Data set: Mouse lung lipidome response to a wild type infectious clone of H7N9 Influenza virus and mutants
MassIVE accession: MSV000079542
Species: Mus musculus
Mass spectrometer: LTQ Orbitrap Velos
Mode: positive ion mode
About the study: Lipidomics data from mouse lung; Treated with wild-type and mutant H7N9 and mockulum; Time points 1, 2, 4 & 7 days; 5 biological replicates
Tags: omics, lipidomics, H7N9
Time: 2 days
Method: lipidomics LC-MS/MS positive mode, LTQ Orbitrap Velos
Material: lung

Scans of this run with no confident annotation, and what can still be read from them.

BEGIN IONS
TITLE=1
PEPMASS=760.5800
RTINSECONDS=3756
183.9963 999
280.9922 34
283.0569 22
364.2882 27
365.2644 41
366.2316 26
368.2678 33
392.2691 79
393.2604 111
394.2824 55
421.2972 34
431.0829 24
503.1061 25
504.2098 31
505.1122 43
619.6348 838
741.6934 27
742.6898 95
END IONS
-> Best ion formula, uncertain: C42H83NO8P+. A better scan would help confirm this.

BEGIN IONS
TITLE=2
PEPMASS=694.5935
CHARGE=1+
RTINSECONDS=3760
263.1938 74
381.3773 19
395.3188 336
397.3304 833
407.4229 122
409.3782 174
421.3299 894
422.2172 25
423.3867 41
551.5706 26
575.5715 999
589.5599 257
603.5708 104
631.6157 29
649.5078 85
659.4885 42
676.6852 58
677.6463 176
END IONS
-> Ion C42H80NO6+, likely [M+NH4]+ of C42H76O6; structure open. Confidence 0.76.
Peak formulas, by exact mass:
  397.3304 = C24H45O4+
  407.4229 = C28H55O+
  421.3299 = C26H45O4+
  575.5715 = C39H75O2+
  603.5708 = C40H75O3+

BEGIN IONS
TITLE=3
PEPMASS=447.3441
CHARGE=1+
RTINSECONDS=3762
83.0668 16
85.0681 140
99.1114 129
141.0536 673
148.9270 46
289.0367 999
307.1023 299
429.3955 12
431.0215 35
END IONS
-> Best ion formula, uncertain: C28H47O4+. A better scan would help confirm this. Much of the strong signal is not assigned to this ion.

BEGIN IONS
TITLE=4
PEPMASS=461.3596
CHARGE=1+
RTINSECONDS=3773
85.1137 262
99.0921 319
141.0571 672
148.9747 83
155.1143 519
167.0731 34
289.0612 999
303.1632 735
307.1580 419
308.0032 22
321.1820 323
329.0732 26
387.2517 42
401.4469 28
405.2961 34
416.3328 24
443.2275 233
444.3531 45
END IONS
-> Ion formula C29H49O4+; adduct and structure open. A better scan would help confirm this. Much of the strong signal is not assigned to this ion.

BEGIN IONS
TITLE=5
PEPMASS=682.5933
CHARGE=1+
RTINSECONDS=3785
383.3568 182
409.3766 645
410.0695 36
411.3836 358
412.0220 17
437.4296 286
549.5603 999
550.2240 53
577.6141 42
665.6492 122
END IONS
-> Ion formula C41H80NO6+; adduct and structure open. A better scan would help confirm this.

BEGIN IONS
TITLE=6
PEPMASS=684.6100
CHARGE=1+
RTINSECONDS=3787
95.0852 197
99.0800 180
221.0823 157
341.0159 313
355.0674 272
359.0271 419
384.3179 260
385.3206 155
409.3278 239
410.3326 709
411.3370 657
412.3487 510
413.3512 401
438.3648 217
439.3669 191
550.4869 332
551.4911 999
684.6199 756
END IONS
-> Fragments with one fitting formula: 99.0800 C6H11O+, 95.0852 C7H11+.

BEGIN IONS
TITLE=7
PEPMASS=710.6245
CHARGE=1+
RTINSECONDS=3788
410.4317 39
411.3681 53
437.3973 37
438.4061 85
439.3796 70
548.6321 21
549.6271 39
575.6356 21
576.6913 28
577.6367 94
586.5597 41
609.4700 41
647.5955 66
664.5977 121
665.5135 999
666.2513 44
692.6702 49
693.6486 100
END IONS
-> Best ion formula, uncertain: C43H84NO6+. Much of the strong signal is not assigned to this ion.

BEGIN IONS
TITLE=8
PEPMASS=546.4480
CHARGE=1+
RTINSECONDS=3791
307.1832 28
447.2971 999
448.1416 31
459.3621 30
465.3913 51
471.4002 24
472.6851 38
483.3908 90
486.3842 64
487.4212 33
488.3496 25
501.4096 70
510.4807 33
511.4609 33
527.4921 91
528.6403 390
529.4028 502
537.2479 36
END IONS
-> Best ion formula, uncertain: C34H60NO4+. A better scan would help confirm this. Much of the strong signal is not assigned to this ion.
